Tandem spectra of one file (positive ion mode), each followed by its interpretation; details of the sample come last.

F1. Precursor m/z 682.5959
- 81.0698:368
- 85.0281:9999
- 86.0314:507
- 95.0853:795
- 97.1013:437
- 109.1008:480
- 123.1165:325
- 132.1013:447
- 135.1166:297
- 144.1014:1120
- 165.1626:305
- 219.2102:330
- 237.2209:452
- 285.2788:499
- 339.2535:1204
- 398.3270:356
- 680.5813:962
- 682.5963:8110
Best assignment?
Candidate ion formulas, none certain: C41H80NO6+ 0.82. Under C41H80NO6+: fragments: 339.2535 C20H35O4+, 285.2788 C18H37O2+, 237.2209 C16H29O+, 109.1008 C8H13+, 97.1013 C7H13+, 95.0853 C7H11+, 85.0281 C4H5O2+. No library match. Retention 23.5 min.

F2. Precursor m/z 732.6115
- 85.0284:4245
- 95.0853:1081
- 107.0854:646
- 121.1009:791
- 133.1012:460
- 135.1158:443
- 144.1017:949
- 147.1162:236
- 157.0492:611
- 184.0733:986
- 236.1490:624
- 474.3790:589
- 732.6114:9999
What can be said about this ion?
Candidate ion formulas, none certain: C45H82NO6+ 0.74. Under C45H82NO6+: assigned ions: 474.3790 C26H52NO6+, 236.1490 C10H22NO5+, 157.0492 C7H9O4+, 147.1162 C11H15+, 135.1158 C10H15+, 133.1012 C10H13+, 121.1009 C9H13+, 107.0854 C8H11+, 95.0853 C7H11+, 85.0284 C4H5O2+. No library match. Retention 23.5 min.

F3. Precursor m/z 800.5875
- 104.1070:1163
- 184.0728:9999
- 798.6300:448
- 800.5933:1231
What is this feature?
Best ion formula, uncertain: C43H83N3O8P+. This ion alone may not settle the call. Retention 23.8 min.
Peak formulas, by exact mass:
- 800.5933 C43H83N3O8P+ (precursor)
- 104.1070 C5H14NO+

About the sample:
Source: Orbicella faveolata
MS platform: impact II
Preparation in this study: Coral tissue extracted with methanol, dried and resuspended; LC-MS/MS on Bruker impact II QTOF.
Run details: time: Fall; health: healthy (SCTLD absent); material: coral tissue extract; setting: Looe
Title: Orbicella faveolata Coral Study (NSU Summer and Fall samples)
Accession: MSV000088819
